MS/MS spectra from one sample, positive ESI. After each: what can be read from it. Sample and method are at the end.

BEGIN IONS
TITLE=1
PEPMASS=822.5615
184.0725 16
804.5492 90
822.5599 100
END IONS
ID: Likely the lipid PC 38:6;O (C46H80NO9P, [M+H]+). RT 4.4 min.
Annotated peaks: 184.0725: C5H15NO4P+; 804.5492: C46H79NO8P+ loss of H2O; 822.5599: C46H81NO9P+ precursor

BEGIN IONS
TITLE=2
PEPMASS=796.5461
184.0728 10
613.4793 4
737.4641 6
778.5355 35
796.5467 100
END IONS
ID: Tentative composition C44H79NO9P+. RT 4.4 min.
Annotated peaks: 184.0728: C5H15NO4P+; 778.5355: C44H77NO8P+ loss of H2O; 796.5467: C44H79NO9P+ precursor

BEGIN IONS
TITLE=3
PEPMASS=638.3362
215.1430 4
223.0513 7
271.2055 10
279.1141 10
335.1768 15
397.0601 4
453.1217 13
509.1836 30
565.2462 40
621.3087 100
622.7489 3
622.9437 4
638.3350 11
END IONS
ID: Tentative composition C33H54NO7P2+. RT 4.8 min.
Annotated peaks: 215.1430: C15H19O+; 223.0513: C11H12O3P+; 271.2055: C19H27O+; 279.1141: C15H20O3P+; 397.0601: C17H19O7P2+; 453.1217: C21H27O7P2+; 509.1836: C25H35O7P2+; 565.2462: C29H43O7P2+ loss of C4H11N; 621.3087: C33H51O7P2+ loss of NH3; 638.3350: C33H54NO7P2+ precursor
Possible structures for C33H50O7P2 [M+NH4]+ (probability): CC(C)(C)c1ccc(OP2OCC3(CO2)COP(=O)(Oc2ccc(C(C)(C)C)cc2C(C)(C)C)OC3)c(C(C)(C)C)c1 0.39; other 0.61

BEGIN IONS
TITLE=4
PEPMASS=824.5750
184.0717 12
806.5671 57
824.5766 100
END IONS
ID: Tentative composition C44H84NNaO9P+. Another ion of the same compound would help confirm this. RT 5.1 min.
Annotated peaks: 806.5671: C44H82NNaO8P+ loss of H2O; 824.5766: C44H84NNaO9P+ precursor

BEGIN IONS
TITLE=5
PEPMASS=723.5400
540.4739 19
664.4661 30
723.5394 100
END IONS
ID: A weak lead: SM 34:2;O2, C39H77N2O6P, [M+Na]+. RT 5.5 min.
Annotated peaks: 664.4661: C36H68NNaO6P+ loss of C3H9N; 723.5394: C39H77N2NaO6P+ precursor

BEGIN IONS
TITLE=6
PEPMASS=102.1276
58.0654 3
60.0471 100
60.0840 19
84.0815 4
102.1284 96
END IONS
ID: Tentative composition C6H16N+. RT 8.3 min.

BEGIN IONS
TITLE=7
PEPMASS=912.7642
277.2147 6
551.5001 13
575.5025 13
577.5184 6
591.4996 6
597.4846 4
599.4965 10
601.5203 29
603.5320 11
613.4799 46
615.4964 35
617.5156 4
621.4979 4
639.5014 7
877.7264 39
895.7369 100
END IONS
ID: Tentative composition C57H102NO7+. RT 9.3 min.
Annotated peaks: 277.2147: C18H29O2+; 551.5001: C35H67O4+; 575.5025: C37H67O4+; 577.5184: C37H69O4+; 591.4996: C37H67O5+; 597.4846: C39H65O4+; 601.5203: C39H69O4+; 603.5320: C39H71O4+; 613.4799: C39H65O5+; 615.4964: C39H67O5+; 617.5156: C39H69O5+; 639.5014: C41H67O5+; 877.7264: C57H97O6+ loss of H2O + NH3; 895.7369: C57H99O7+ loss of NH3

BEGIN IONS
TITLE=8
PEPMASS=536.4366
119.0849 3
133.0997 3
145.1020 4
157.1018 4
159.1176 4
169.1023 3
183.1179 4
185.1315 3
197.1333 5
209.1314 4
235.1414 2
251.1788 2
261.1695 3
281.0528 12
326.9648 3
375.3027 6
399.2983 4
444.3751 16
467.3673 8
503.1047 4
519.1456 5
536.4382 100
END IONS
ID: Small ions: 169.1023 C13H13+, 159.1176 C12H15+, 157.1018 C12H13+, 145.1020 C11H13+, 119.0849 C9H11+. No confident formula. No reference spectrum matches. RT 9.6 min.

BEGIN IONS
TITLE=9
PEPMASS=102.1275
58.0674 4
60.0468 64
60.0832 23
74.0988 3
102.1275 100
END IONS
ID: Tentative composition C6H16N+. May be an in-source fragment. RT 11.0 min.

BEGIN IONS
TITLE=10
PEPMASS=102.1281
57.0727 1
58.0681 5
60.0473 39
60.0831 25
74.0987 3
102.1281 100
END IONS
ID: Tentative composition C6H16N+. RT 11.4 min.

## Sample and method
Method: QTOF positive mode
Run type: standard
Material: pooled human plasma standard
Dataset: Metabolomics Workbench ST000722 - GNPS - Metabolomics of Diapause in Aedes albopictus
